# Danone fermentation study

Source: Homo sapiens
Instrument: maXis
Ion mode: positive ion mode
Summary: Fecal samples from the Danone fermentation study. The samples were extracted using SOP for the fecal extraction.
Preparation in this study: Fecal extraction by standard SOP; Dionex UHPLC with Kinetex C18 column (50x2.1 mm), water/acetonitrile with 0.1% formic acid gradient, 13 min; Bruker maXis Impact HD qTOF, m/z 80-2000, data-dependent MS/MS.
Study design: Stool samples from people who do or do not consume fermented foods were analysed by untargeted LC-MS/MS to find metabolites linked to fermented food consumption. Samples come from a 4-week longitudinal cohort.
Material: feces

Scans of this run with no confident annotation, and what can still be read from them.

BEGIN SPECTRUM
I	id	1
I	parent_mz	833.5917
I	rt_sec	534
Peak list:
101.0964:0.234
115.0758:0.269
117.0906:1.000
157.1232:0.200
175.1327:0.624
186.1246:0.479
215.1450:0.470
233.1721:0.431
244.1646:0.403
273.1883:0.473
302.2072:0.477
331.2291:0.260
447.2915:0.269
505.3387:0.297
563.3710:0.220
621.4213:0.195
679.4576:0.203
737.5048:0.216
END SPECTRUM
Fragments with one fitting formula: 117.0906 C6H13O2+, 115.0758 C6H11O2+, 101.0964 C6H13O+.

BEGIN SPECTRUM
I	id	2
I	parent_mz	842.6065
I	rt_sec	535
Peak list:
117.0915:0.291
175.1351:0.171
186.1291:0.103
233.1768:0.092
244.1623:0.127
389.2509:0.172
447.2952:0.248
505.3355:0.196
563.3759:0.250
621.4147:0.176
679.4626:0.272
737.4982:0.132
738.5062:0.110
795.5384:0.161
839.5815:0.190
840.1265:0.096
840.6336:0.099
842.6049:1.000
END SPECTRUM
Fragments with one fitting formula: 117.0915 C6H13O2+.

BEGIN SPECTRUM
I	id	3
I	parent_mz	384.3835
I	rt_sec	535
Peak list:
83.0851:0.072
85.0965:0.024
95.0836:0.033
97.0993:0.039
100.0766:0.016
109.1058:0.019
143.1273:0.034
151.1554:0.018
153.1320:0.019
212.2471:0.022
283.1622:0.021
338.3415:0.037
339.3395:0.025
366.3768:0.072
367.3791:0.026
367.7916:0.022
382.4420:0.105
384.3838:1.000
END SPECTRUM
Ion formula C24H50NO2+; adduct and structure open.

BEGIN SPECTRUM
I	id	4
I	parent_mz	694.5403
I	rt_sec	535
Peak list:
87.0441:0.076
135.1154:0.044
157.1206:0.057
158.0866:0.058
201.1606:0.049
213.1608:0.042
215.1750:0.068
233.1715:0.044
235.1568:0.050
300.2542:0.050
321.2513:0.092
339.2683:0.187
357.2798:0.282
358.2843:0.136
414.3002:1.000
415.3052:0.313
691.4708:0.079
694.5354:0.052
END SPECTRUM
Tentative composition C44H72NO5+. Another ion of the same compound would help confirm this. (p = 0.58).
Annotated peaks: m/z 87.0441 C4H7O2+; m/z 300.2542 C17H34NO3+; m/z 339.2683 C24H35O+; m/z 357.2798 C24H37O2+; m/z 414.3002 C26H40NO3+

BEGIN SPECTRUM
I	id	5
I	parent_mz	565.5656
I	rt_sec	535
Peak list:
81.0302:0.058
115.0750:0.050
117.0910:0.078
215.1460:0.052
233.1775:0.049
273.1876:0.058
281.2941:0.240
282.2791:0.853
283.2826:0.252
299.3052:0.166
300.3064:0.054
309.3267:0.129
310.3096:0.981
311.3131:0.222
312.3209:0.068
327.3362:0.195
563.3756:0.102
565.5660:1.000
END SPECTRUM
Likely N-[2-(hexadecanoylamino)ethyl]octadecanamide, CCCCCCCCCCCCCCCCCC(=O)NCCNC(=O)CCCCCCCCCCCCCCC or a close isomer (C36H72N2O2, [M+H]+). (p = 0.71).
Candidates for C36H72N2O2 [M+H]+, with the chance of each: N-[2-(hexadecanoylamino)ethyl]octadecanamide, CCCCCCCCCCCCCCCCCC(=O)NCCNC(=O)CCCCCCCCCCCCCCC (71%); something else (29%)
Annotated peaks: m/z 115.0750 C6H11O2+; m/z 117.0910 C6H13O2+; m/z 281.2941 C18H37N2+; m/z 282.2791 C18H36NO+; m/z 299.3052 C18H39N2O+; m/z 309.3267 C20H41N2+; m/z 310.3096 C20H40NO+; m/z 327.3362 C20H43N2O+; m/z 565.5660 precursor

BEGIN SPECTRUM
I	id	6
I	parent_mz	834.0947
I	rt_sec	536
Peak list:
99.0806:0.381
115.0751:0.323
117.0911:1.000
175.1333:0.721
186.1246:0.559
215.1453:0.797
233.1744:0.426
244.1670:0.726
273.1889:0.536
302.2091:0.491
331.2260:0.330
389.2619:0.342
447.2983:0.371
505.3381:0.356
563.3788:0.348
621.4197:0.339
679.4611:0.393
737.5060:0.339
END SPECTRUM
Fragments with one fitting formula: 117.0911 C6H13O2+, 115.0751 C6H11O2+, 99.0806 C6H11O+.

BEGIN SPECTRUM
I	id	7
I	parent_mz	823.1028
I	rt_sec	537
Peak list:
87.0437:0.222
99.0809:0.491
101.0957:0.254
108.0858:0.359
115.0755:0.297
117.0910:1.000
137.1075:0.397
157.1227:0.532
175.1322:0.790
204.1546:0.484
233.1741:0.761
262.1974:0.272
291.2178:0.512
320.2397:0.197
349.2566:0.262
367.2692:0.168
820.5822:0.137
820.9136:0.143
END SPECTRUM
Fragments with one fitting formula: 157.1227 C9H17O2+, 137.1075 C8H13N2+, 117.0910 C6H13O2+, 115.0755 C6H11O2+, 101.0957 C6H13O+, 99.0809 C6H11O+, 87.0437 C4H7O2+.

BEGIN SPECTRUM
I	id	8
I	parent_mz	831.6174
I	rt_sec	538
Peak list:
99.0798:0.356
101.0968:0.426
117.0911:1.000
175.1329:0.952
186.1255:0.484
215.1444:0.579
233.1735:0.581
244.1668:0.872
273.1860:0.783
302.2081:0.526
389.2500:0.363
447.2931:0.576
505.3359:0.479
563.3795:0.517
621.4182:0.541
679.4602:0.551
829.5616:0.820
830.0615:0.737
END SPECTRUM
Fragments with one fitting formula: 117.0911 C6H13O2+.
